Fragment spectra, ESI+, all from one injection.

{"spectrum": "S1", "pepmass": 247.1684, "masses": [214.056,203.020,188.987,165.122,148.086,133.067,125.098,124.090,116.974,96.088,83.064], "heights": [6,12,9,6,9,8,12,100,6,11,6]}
Tentative composition C12H19N6+. This scan alone may not settle the call. Some main peaks are unassigned, so the spectrum may be mixed. Eluted at 288 s.

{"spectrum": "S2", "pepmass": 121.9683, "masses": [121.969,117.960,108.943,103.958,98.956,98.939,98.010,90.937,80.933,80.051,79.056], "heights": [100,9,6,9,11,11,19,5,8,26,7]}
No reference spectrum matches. No confident formula. Precursor loses H2O to 103.958. Eluted at 289 s.

{"spectrum": "S3", "pepmass": 247.1687, "masses": [247.169,177.128,166.966,166.101,165.117,160.039,148.086,136.054,127.958,125.091,124.089,107.063,84.067,83.064], "heights": [9,10,9,14,15,7,10,9,8,8,100,34,14,25], "ion": ["C12H19N6+ (precursor)","","","","","","C8H10N3+ loss of C4H9N3","","","","C6H10N3+","","",""]}
Tentative composition C12H19N6+. This scan alone may not settle the call. Estimated probability 0.71. Eluted at 291 s.

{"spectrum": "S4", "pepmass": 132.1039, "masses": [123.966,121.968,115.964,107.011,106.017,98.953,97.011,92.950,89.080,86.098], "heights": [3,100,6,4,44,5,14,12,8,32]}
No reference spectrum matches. No confident formula. Precursor loses CH2O2 to 86.098. Eluted at 314 s.

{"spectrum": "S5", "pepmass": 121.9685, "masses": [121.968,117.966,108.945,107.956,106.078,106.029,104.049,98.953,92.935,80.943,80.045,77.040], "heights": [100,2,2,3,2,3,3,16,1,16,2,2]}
Reads as inorganic or metal-containing ion. This scan alone may not settle the call. Estimated probability 0.78. Eluted at 323 s.

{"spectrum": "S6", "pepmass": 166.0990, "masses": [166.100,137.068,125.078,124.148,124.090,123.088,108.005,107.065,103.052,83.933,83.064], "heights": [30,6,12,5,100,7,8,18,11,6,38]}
The ion is C8H12N3O+. This scan alone may not settle the call. Eluted at 324 s.

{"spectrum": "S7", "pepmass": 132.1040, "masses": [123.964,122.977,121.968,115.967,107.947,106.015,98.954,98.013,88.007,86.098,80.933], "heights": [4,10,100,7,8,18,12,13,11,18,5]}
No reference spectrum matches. No confident formula. Precursor loses CH2O2 to 86.098. Eluted at 325 s.

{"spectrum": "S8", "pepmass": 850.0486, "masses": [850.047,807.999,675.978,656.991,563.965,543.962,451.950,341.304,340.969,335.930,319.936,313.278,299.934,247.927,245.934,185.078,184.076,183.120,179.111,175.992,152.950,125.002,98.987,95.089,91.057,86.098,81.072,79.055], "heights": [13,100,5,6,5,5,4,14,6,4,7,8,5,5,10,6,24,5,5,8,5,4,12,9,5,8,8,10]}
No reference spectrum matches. No confident formula. Precursor loses C3H6 to 807.999. Eluted at 344 s.

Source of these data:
Listed for the study as a whole: Mus musculus, Leishmania major
Mass spectrometer: maXis
Dataset: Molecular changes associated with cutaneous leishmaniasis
